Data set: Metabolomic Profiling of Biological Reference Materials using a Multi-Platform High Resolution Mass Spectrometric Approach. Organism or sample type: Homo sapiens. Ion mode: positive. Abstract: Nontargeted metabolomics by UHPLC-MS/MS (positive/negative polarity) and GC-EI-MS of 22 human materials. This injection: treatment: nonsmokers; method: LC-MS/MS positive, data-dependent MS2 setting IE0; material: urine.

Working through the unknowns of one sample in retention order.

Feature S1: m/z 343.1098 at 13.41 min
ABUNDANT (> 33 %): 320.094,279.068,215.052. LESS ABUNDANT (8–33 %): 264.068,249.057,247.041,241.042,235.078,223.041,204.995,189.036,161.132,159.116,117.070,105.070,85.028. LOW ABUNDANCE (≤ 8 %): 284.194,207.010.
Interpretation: Likely iron adduct ion: FeC17H23N2O2+.

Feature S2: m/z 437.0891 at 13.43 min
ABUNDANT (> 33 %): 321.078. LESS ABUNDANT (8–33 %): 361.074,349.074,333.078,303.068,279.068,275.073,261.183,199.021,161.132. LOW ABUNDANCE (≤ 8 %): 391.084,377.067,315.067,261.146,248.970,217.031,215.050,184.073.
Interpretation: Small ions: 161.132 C12H17+. Candidate ion formulas, none certain: C20H21O9S+ 0.46. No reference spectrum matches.

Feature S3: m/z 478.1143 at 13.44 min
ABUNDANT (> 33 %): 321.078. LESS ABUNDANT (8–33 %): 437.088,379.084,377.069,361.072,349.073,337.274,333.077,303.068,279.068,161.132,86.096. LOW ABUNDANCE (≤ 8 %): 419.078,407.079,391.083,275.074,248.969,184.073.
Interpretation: Likely iron adduct ion: FeC15H34O11S+.

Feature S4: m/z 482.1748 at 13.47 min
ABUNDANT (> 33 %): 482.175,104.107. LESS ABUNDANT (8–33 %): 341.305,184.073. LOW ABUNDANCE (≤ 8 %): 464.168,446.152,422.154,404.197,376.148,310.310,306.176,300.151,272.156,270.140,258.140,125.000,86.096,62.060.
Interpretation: Small ions: 104.107 C5H14NO+, 62.060 C2H8NO+. Possible markers: 104.107 (choline). No formula scored well. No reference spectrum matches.

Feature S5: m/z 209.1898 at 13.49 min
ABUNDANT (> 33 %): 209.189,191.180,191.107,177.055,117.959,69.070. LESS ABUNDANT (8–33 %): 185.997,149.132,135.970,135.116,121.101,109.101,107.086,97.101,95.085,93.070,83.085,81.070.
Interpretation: A weak lead: FA 14:1, C14H26O2, [M+H-H2O]+.
Peak formulas, by exact mass: 69.070 C5H9+; 81.070 C6H9+; 83.085 C6H11+; 93.070 C7H9+; 95.085 C7H11+; 97.101 C7H13+; 107.086 C8H11+; 109.101 C8H13+; 121.101 C9H13+ (C5H12O lost); 135.116 C10H15+ (C4H10O lost); 149.132 C11H17+ (C3H8O lost); 191.180 C14H23+ (H2O lost); 209.189 C14H25O+ (precursor)

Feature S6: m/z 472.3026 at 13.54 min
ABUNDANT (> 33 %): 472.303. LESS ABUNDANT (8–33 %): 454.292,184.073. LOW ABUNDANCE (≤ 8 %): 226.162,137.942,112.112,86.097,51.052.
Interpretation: Precursor loses H2O to 454.292. Small ions: 112.112 C7H14N+, 86.097 C5H12N+. Candidate ion formulas, none certain: C26H43NNaO5+ 0.26. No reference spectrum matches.

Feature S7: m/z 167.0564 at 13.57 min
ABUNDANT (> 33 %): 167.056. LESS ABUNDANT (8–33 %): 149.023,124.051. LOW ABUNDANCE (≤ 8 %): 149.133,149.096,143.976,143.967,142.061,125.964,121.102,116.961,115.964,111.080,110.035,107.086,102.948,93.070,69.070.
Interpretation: Best ion formula, uncertain: C6H7N4O2+. This spectrum alone may not be enough to confirm it.

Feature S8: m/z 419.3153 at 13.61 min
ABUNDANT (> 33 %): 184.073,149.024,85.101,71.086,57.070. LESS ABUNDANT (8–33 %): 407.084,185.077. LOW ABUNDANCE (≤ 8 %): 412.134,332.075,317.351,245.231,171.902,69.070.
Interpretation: Candidate ion formulas, none certain: C26H43O4+ 0.90. The first would be C26H42O4 as [M+H]+. Under C26H43O4+: peaks explained: 149.024 C8H5O3+, 85.101 C6H13+, 71.086 C5H11+, 69.070 C5H9+, 57.070 C4H9+. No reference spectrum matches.

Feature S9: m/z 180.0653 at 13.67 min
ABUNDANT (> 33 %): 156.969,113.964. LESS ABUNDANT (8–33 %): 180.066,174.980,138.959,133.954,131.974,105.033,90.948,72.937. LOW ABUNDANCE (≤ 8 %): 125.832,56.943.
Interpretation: Likely inorganic or metal-containing ion.

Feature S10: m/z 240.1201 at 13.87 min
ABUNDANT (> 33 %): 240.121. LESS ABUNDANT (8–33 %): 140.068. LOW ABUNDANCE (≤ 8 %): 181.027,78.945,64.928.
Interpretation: Ion C10H19NNaO4+, likely [M+Na]+ of C10H19NO4; structure open.

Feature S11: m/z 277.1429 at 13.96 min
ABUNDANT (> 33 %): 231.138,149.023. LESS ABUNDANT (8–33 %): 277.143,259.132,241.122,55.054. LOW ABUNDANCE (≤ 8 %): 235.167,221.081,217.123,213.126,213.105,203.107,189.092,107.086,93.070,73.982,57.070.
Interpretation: Composition C16H21O4+; not identified further. Likely class: Benzene and substituted derivatives. A better scan would help confirm this.
Peak formulas, by exact mass: 55.054 C4H7+; 149.023 C8H5O3+; 203.107 C13H15O2+ (C3H6O2 lost); 217.123 C14H17O2+ (C2H4O2 lost); 221.081 C12H13O4+ (C4H8 lost); 231.138 C15H19O2+ (CH2O2 lost); 241.122 C16H17O2+ (2 H2O lost); 259.132 C16H19O3+ (H2O lost); 277.143 C16H21O4+ (precursor)

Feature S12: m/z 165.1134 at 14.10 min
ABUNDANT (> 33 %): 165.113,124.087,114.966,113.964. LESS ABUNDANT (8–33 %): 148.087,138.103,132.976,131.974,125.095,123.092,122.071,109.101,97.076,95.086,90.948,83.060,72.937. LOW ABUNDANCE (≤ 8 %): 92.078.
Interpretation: Composition C8H13N4+; not identified further.

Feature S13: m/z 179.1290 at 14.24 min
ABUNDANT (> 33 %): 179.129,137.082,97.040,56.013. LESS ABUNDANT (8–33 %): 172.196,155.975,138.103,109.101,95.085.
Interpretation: Composition C9H15N4+; not identified further. A better scan would help confirm this.

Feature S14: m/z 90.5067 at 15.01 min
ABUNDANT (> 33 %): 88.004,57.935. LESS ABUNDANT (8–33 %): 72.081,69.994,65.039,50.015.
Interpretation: No formula scored well. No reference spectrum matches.

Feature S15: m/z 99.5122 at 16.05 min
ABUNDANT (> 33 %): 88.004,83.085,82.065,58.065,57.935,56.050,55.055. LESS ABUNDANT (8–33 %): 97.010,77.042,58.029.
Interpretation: No formula scored well. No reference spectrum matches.
